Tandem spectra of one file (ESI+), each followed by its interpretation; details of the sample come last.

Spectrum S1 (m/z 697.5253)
m/z=86.097 | y=19 | assignment=C5H12N+
m/z=184.073 | y=65
m/z=185.078 | y=4
m/z=514.460 | y=35 | assignment=C32H61NNaO2+
m/z=638.452 | y=100 | assignment=C34H66NNaO6P+
m/z=697.527 | y=63 | assignment=C37H75N2NaO6P+ (precursor)
What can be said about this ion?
C37H75N2NaO6P+; most likely C37H75N2O6P as [M+Na]+. No structure assigned. Retention 16.2 min.

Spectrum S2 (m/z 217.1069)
m/z=89.060 | y=6 | assignment=C4H9O2+
m/z=111.044 | y=24 | assignment=C6H7O2+
m/z=121.918 | y=2
m/z=129.055 | y=11 | assignment=C6H9O3+
m/z=155.070 | y=37 | assignment=C8H11O3+
m/z=173.081 | y=74 | assignment=C8H13O4+
m/z=199.097 | y=7 | assignment=C10H15O4+
m/z=217.107 | y=100 | assignment=C10H17O5+ (precursor)
Best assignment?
Tentatively Lactone G (AA-DEG), O=C1CCCCC(=O)OCCOCCO1 (C10H16O5, [M+H]+). This scan alone may not settle the call. Retention 16.3 min.
Chance of each structure for C10H16O5 [M+H]+: Lactone G (AA-DEG), O=C1CCCCC(=O)OCCOCCO1 (0.58); other (0.42)

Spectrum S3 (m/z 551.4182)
m/z=184.073 | y=11
m/z=264.269 | y=65 | assignment=C18H34N+
m/z=390.373 | y=33 | assignment=C26H48NO+
m/z=408.384 | y=47 | assignment=C26H50NO2+
m/z=488.350 | y=100 | assignment=C26H51NO5P+
What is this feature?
Best ion formula, uncertain: C28H60N2O6P+. Retention 16.3 min.
Chance of each structure for C28H56NO6P [M+NH4]+: CCCCCCCCCCCCCC=CC(O)C(COP(=O)(O)OCC)NC(=O)CCCCCCC (in silico) (0.09); other (0.91)

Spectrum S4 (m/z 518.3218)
m/z=104.108 | y=100 | assignment=C5H14NO+
m/z=110.141 | y=4
m/z=123.133 | y=4
m/z=160.121 | y=4
m/z=184.074 | y=60
m/z=402.339 | y=18
m/z=420.348 | y=23
m/z=459.248 | y=90 | assignment=C21H41NaO7P+
m/z=518.322 | y=80 | assignment=C24H50NNaO7P+ (precursor)
Identity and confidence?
Likely the lipid LPC 16:0 (C24H50NO7P, [M+Na]+). Retention 16.3 min.

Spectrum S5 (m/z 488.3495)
m/z=144.139 | y=4
m/z=264.269 | y=100 | assignment=C18H34N+
m/z=390.373 | y=22 | assignment=C26H48NO+
m/z=488.350 | y=19 | assignment=C26H51NO5P+ (precursor)
Annotation?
Likely the lipid CerP 26:1;O2 (C26H52NO6P, [M+H-H2O]+). Retention 16.3 min.

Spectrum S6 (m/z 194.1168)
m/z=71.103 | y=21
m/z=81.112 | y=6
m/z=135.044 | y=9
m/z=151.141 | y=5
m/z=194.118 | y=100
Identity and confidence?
Best ion formula, uncertain: C11H16NO2+. This scan alone may not settle the call. Retention 16.3 min.

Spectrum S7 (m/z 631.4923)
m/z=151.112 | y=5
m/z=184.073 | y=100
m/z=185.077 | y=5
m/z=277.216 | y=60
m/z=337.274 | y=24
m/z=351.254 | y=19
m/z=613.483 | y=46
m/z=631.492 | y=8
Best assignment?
Losses from the precursor: H2O to 613.483. Fragments with one fitting formula: 151.112 C10H15O+. No formula scored well. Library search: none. Retention 16.3 min.

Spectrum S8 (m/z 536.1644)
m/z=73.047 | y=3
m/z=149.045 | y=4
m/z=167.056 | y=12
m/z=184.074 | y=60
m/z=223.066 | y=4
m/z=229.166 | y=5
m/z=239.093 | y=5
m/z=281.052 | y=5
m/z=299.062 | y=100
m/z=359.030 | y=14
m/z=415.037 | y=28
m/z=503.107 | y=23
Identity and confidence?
Likely siloxane background ion. Retention 16.3 min.

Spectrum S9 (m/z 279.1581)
m/z=57.071 | y=17 | assignment=C4H9+
m/z=149.023 | y=100 | assignment=C8H5O3+
m/z=256.003 | y=14
What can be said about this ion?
Tentatively Dibutyl phthalate, CCCCOC(=O)c1ccccc1C(=O)OCCCC or a related isomer (C16H22O4, [M+H]+). Retention 16.3 min.
Chance of each structure for C16H22O4 [M+H]+: Dibutyl phthalate, CCCCOC(=O)c1ccccc1C(=O)OCCCC (0.55); Diisobutyl phthalate, CC(C)COC(=O)c1ccccc1C(=O)OCC(C)C (0.11); other (0.34)

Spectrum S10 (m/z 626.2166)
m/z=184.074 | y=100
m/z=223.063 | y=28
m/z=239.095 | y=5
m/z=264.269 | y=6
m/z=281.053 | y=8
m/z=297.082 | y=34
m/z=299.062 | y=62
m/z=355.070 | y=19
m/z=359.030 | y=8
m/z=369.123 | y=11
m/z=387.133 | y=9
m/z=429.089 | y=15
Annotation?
Likely siloxane background ion. Retention 16.4 min.

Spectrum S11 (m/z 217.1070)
m/z=89.060 | y=4 | assignment=C4H9O2+
m/z=101.060 | y=2
m/z=111.045 | y=17 | assignment=C6H7O2+
m/z=129.055 | y=5 | assignment=C6H9O3+
m/z=155.070 | y=36 | assignment=C8H11O3+
m/z=173.081 | y=64 | assignment=C8H13O4+
m/z=217.107 | y=100 | assignment=C10H17O5+ (precursor)
Identity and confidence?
Tentatively Lactone G (AA-DEG), O=C1CCCCC(=O)OCCOCCO1 (C10H16O5, [M+H]+). This scan alone may not settle the call. Retention 16.4 min.
Chance of each structure for C10H16O5 [M+H]+: Lactone G (AA-DEG), O=C1CCCCC(=O)OCCOCCO1 (0.58); other (0.42)

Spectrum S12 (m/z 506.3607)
m/z=264.269 | y=100 | assignment=C18H34N+
m/z=390.373 | y=34
m/z=408.384 | y=26 | assignment=C26H50NO2+
m/z=488.350 | y=28 | assignment=C26H51NO5P+
Identity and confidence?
Likely the lipid CerP 26:1;O2 (C26H52NO6P, [M+H]+). Retention 16.5 min.

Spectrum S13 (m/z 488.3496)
m/z=264.269 | y=100 | assignment=C18H34N+
m/z=390.373 | y=24 | assignment=C26H48NO+
m/z=488.351 | y=24 | assignment=C26H51NO5P+ (precursor)
What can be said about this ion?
Likely the lipid CerP 26:1;O2 (C26H52NO6P, [M+H-H2O]+). Retention 16.5 min.

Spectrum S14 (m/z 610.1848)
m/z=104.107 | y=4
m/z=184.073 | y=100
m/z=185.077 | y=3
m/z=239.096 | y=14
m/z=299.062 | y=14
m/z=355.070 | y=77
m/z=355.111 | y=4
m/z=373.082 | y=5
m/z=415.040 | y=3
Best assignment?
Likely siloxane background ion. Retention 16.5 min.

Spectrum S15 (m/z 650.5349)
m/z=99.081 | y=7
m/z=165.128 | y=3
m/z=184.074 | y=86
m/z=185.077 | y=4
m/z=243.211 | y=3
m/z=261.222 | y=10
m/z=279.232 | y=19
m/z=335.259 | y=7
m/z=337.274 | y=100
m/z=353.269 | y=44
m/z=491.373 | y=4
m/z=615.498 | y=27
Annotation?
Losses from the precursor: H2O + NH3 to 615.498. Fragments with one fitting formula: 99.081 C6H11O+. No formula scored well. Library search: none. Retention 16.6 min.

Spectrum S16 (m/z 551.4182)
m/z=184.074 | y=9
m/z=264.269 | y=61 | assignment=C18H34N+
m/z=390.373 | y=36 | assignment=C26H48NO+
m/z=408.384 | y=46 | assignment=C26H50NO2+
m/z=488.350 | y=100 | assignment=C26H51NO5P+
Annotation?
Best ion formula, uncertain: C28H60N2O6P+. Retention 16.6 min.
Chance of each structure for C28H56NO6P [M+NH4]+: CCCCCCCCCCCCCC=CC(O)C(COP(=O)(O)OCC)NC(=O)CCCCCCC (in silico) (0.09); other (0.91)

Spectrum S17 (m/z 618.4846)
m/z=87.092 | y=5
m/z=184.074 | y=58
m/z=264.269 | y=100 | assignment=C18H34N+
m/z=502.498 | y=35
m/z=520.510 | y=35 | assignment=C34H66NO2+
m/z=600.475 | y=40 | assignment=C34H67NO5P+
What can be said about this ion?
Likely the lipid CerP 34:1;O2 (C34H68NO6P, [M+H]+). Retention 16.6 min.

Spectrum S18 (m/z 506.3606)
m/z=264.269 | y=100 | assignment=C18H34N+
m/z=390.373 | y=33
m/z=408.384 | y=26 | assignment=C26H50NO2+
m/z=488.350 | y=29 | assignment=C26H51NO5P+
Identity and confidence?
Likely the lipid CerP 26:1;O2 (C26H52NO6P, [M+H]+). Retention 16.6 min.

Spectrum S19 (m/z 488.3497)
m/z=144.139 | y=3
m/z=264.269 | y=100 | assignment=C18H34N+
m/z=390.373 | y=24 | assignment=C26H48NO+
m/z=488.351 | y=24 | assignment=C26H51NO5P+ (precursor)
Identity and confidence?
Likely the lipid CerP 26:1;O2 (C26H52NO6P, [M+H-H2O]+). Retention 16.7 min.

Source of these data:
Acquired on: Q Exactive
Preparation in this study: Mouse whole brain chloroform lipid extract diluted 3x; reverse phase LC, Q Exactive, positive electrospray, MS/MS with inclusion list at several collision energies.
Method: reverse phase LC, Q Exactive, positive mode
Material: lipid standard mix
Run type: standard
Title: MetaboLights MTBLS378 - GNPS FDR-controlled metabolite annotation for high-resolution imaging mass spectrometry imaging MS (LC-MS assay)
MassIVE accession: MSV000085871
